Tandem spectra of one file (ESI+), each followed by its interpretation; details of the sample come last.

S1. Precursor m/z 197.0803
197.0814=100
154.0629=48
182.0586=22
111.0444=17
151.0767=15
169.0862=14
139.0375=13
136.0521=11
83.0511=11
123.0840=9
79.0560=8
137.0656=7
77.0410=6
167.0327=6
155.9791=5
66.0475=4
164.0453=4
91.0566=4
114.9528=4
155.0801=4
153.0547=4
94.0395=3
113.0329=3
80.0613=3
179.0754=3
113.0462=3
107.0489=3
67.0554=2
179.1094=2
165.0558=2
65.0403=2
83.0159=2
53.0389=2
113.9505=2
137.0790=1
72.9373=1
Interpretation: Ion formula C10H13O4+; adduct and structure open. This scan alone may not settle the call. RT = 9.5 min

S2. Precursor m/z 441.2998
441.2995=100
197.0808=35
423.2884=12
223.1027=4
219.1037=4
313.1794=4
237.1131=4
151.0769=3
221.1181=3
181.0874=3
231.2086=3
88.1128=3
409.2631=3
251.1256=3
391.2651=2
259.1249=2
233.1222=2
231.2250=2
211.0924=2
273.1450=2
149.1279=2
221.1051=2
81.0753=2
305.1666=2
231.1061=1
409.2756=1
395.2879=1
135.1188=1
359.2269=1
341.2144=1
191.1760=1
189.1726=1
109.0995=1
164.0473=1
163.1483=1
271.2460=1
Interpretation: By mass alone: 149.1279 C6H17N2O2+, 88.1128 C5H14N+. No confident formula. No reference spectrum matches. RT = 9.5 min

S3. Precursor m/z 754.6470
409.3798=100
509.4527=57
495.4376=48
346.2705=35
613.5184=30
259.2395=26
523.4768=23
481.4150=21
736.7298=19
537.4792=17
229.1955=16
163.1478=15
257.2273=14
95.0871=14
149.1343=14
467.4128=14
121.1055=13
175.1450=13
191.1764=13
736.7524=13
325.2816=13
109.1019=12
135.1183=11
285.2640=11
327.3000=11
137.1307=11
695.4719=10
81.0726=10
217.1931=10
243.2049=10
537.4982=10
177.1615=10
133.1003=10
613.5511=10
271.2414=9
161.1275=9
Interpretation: By mass alone: 163.1478 C12H19+, 133.1003 C10H13+, 109.1019 C8H13+. No confident formula. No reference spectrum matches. RT = 9.7 min

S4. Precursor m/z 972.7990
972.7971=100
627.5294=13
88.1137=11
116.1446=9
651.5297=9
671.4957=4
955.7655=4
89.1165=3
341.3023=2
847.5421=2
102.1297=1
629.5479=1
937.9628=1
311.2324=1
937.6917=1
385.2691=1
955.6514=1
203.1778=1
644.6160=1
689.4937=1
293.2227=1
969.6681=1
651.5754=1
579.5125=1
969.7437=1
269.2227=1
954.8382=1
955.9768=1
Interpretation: Tentative composition C63H106NO6+. This scan alone may not settle the call. RT = 10.3 min

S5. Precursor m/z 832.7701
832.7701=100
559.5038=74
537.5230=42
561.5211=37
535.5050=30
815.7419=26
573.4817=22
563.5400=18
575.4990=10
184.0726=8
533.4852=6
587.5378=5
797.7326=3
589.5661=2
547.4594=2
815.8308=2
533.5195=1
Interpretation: Ion formula C53H102NO5+; adduct and structure open. This scan alone may not settle the call. RT = 10.6 min

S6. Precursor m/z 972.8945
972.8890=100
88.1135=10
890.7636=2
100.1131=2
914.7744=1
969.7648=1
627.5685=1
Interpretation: Tentative composition C62H118NO6+. RT = 10.7 min

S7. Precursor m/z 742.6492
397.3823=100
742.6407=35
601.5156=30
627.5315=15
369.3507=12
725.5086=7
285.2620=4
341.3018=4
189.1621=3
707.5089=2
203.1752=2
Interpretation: Tentatively SE 29:1/22:6, CCC=CCC=CCC=CCC=CCC=CCC=CCCC(=O)OC1CCC2(C)C(=CCC3C2CCC2(C)C(C(C)CCC(CC)C(C)C)CCC32)C1 or a related isomer (C51H80O2, [M+NH4]+). Class: Steroids and steroid derivatives. This scan alone may not settle the call. Confidence 0.63. RT = 10.7 min.
Peaks:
369.3507 C27H45+
397.3823 C29H49+
Candidates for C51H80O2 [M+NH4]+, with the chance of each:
SE 29:1/22:6, CCC=CCC=CCC=CCC=CCC=CCC=CCCC(=O)OC1CCC2(C)C(=CCC3C2CCC2(C)C(C(C)CCC(CC)C(C)C)CCC32)C1: 0.63
something else: 0.37

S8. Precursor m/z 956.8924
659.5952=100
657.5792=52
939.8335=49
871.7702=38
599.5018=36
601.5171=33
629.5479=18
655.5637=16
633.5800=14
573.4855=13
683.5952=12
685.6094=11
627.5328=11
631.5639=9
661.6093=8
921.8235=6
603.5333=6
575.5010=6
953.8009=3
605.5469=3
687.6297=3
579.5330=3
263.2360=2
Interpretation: Tentative composition C62H118NO5+. RT = 10.9 min.
Peaks:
573.4855 C37H65O4+
575.5010 C37H67O4+
601.5171 C39H69O4+
603.5333 C39H71O4+
629.5479 C41H73O4+
631.5639 C41H75O4+
633.5800 C41H77O4+
657.5792 C43H77O4+
659.5952 C43H79O4+
661.6093 C43H81O4+
685.6094 C45H81O4+

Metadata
Run type: pooled QC
Study: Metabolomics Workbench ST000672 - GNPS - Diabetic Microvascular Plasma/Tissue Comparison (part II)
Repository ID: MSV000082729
